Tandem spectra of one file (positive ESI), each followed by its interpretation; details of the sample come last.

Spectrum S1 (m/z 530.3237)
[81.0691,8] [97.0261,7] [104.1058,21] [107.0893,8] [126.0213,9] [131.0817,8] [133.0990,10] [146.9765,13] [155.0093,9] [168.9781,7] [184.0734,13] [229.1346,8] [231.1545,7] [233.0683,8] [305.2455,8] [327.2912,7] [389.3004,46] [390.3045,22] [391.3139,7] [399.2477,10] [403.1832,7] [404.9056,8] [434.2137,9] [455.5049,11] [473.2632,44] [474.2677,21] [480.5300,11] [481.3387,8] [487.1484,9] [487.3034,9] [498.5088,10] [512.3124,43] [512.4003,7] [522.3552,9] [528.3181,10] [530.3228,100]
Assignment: Ion formula probably C27H49NO7P+. RT = 7.6 min

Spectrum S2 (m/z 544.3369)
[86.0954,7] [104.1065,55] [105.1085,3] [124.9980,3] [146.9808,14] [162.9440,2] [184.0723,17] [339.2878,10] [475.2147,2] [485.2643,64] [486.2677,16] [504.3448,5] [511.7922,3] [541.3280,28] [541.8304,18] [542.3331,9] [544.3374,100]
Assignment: Ion formula C26H52NNaO7P+; adduct and structure open. RT = 7.5 min

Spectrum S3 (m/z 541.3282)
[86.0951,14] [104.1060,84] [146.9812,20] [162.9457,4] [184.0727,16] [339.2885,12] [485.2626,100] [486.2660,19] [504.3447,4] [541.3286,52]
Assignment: Precursor loses C4H8 to 485.2626. By mass alone: 104.1060 C5H14NO+. Commonly read as 104.1060 (choline), though other structures fit. RT = 7.5 min

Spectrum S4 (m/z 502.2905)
[83.0498,6] [86.0968,6] [C5H12N+] [104.1066,20] [C5H14NO+] [120.9659,6] [148.0021,7] [152.1141,6] [176.1929,6] [184.0724,15] [195.0078,23] [223.1808,7] [237.1101,7] [C13H17O4+] [290.1860,6] [C14H29NO3P+] [301.0818,8] [321.2226,6] [339.2927,37] [351.2147,7] [353.3217,6] [365.1900,6] [379.2735,7] [402.1994,6] [C17H34NNaO6P+] [441.2446,30] [445.2663,21] [C21H43NaO6P+ (loss of C2H3NO)] [446.2724,16] [451.3223,7] [456.3957,7] [459.2463,100] [C21H41NaO7P+ (loss of C2H5N)] [460.2491,32] [461.2567,6] [465.6766,6] [470.2786,6] [475.2151,6] [477.2208,8] [477.7817,6] [480.3048,7] [499.3221,9] [502.2900,90] [precursor]
Assignment: A weak lead: LPE 18:1, C23H46NO7P, [M+Na]+. Estimated probability 0.58. RT = 7.5 min

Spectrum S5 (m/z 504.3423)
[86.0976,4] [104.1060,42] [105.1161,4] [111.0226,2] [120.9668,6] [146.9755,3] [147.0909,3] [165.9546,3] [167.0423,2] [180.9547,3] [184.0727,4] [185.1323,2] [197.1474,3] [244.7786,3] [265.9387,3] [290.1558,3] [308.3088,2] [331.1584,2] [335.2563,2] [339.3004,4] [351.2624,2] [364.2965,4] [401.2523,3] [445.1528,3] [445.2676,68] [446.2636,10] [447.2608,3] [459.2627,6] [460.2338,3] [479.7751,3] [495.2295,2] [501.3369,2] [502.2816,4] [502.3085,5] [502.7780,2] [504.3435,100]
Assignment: Precursor loses C3H9N to 445.2676. By mass alone: 104.1060 C5H14NO+. Commonly read as 104.1060 (choline), though other structures fit. Tentative formulas, best first: C28H46N3O5+ (50% of fragment height). RT = 7.5 min

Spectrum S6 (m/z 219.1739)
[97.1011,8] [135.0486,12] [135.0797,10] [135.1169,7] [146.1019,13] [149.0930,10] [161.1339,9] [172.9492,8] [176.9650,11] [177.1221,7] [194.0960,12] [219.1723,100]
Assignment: Ion formula probably C15H23O+. RT = 7.6 min

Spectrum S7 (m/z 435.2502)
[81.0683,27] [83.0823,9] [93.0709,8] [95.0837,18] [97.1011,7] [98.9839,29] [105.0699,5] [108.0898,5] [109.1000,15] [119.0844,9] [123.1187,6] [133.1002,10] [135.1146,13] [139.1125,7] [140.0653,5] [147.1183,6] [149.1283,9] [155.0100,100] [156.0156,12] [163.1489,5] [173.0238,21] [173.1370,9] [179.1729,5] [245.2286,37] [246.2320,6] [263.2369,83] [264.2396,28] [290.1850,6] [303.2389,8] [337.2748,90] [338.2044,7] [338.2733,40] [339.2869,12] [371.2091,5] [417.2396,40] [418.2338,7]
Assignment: Ion formula C21H40O7P+; adduct and structure open. This scan alone may not settle the call. RT = 7.7 min

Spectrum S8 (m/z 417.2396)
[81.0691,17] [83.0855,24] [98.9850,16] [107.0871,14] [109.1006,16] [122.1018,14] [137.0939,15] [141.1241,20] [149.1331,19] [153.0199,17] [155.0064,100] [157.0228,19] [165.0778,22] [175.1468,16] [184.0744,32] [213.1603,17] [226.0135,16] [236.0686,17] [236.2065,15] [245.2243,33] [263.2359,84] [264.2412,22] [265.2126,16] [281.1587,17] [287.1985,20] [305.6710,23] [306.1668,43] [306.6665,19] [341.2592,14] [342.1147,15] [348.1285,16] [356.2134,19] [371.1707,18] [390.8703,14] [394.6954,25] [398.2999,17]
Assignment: By mass alone: 109.1006 C8H13+, 83.0855 C6H11+, 81.0691 C6H9+. RT = 7.7 min

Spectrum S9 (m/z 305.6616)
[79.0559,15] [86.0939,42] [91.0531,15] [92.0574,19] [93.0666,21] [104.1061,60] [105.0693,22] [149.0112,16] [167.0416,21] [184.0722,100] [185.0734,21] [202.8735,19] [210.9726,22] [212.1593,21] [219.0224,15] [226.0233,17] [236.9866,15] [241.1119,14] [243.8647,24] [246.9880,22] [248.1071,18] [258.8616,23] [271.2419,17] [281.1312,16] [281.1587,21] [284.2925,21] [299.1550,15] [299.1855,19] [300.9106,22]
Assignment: By mass alone: 105.0693 C8H9+, 104.1061 C5H14NO+, 91.0531 C7H7+. Commonly read as 104.1061 (choline), though other structures fit. RT = 7.7 min

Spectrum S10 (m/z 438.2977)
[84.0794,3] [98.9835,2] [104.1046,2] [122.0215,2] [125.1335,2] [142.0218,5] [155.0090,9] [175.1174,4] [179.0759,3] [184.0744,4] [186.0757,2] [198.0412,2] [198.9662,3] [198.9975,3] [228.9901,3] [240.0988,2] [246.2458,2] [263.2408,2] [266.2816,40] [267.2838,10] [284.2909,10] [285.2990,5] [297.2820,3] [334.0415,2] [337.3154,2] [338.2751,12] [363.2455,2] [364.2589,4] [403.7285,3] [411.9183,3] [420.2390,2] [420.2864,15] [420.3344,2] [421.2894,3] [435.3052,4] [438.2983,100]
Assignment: Ion formula C21H45NO6P+; adduct and structure open. RT = 7.5 min

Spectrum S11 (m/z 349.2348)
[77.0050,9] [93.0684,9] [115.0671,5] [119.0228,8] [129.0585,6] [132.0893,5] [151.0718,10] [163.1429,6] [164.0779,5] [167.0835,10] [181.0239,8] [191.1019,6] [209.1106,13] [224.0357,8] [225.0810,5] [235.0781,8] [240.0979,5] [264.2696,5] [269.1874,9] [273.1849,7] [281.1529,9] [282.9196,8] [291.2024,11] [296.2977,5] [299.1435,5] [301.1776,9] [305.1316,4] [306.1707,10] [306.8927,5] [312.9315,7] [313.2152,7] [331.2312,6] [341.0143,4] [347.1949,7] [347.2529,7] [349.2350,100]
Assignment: Ion formula probably C19H34NaO4+. This ion alone may not settle the call. RT = 7.7 min

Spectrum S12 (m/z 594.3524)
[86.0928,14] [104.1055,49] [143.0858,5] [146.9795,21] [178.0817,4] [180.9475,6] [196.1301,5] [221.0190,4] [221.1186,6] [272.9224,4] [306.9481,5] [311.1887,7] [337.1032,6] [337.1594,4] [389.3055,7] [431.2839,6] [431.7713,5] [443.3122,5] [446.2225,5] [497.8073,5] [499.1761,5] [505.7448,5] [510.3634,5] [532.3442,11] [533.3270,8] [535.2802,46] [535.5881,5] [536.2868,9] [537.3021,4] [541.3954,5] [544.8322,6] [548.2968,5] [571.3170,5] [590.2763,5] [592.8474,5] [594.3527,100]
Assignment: A weak lead: LPC 22:4, C30H54NO7P, [M+Na]+. RT = 7.7 min

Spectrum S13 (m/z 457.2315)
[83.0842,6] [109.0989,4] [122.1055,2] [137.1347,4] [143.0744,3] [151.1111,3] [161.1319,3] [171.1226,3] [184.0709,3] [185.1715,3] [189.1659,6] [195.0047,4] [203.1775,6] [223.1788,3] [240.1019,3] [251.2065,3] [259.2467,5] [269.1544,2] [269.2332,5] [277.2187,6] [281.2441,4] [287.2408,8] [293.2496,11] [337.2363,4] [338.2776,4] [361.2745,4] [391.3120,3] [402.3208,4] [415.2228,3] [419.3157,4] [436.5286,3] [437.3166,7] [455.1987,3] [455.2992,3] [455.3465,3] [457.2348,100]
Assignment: By mass alone: 171.1226 C7H15N4O+, 161.1319 C12H17+, 151.1111 C10H15O+. RT = 7.7 min

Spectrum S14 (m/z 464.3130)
[81.0683,1] [83.0867,2] [95.0845,5] [C7H11+] [97.0997,4] [109.0998,2] [121.1032,2] [131.0869,2] [141.0675,2] [142.0266,2] [155.0108,2] [173.0210,2] [C3H10O6P+] [177.1143,2] [177.1580,2] [183.9994,2] [C3H7NO6P+] [198.0519,6] [C5H13NO5P+] [201.1744,2] [269.0672,2] [284.1277,2] [292.2996,40] [C20H38N+] [293.3015,13] [294.3029,5] [306.6679,3] [310.3084,13] [C20H40NO+] [311.3135,5] [316.1826,2] [349.2332,2] [393.2450,2] [401.3488,2] [429.3366,2] [435.2849,2] [C22H44O6P+ (loss of CH3N)] [446.3032,9] [447.3062,5] [447.3430,4] [453.7917,2] [461.5660,2] [464.3136,100] [precursor]
Assignment: A weak lead: LPE O-18:2, C23H46NO6P, [M+H]+. Estimated probability 0.58. RT = 7.7 min

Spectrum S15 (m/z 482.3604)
[86.0952,14] [C5H12N+] [104.1061,73] [C5H14NO+] [105.1086,6] [124.9987,25] [C2H6O4P+] [166.0621,5] [C5H13NO3P+] [181.0254,10] [C5H10O5P+] [184.0727,48] [C5H15NO4P+] [240.0990,10] [C8H19NO5P+] [480.3449,100] [482.3604,85] [precursor]
Assignment: Likely the lipid LPC O-16:0 (C24H52NO6P, [M+H]+). Estimated probability 0.74. RT = 7.6 min

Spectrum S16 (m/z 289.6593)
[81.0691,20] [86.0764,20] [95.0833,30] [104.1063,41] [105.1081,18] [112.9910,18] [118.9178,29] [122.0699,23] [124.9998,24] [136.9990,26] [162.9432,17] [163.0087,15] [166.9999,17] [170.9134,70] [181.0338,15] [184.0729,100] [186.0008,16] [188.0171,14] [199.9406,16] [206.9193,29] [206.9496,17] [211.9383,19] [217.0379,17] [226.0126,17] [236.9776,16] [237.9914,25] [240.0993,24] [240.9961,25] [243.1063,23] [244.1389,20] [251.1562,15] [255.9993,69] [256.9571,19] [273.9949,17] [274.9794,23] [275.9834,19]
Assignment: By mass alone: 81.0691 C6H9+. RT = 7.5 min

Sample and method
Source: Homo sapiens
Mass spectrometer: maXis 4G
Preparation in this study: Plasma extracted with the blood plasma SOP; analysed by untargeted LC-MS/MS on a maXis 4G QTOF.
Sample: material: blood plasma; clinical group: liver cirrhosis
Data set: Nobel twin study blood plasma
MassIVE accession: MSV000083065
